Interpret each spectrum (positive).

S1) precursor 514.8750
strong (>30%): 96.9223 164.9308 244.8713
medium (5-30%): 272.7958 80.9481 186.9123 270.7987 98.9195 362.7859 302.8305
Reads as inorganic or metal-containing ion. Retention 0.7 min. Collision energy 35.

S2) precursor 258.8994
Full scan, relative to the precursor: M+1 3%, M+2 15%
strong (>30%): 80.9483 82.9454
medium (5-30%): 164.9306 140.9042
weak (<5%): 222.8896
Reads as inorganic or metal-containing ion. Retention 0.7 min. Collision energy 35.

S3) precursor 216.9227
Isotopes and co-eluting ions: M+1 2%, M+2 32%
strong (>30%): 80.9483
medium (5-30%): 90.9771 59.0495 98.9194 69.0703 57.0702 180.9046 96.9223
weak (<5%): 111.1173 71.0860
Probably not a sample metabolite as such: salt cluster ion, C2O2ClF3Na3+. Retention 0.7 min. Collision energy 35.

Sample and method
Organism or sample type: Vibrio cholerae
MS platform: Thermo Fusion Orbitrap
This injection: strain: N16961 background; material: bacterial cells; method: rp pos
Study: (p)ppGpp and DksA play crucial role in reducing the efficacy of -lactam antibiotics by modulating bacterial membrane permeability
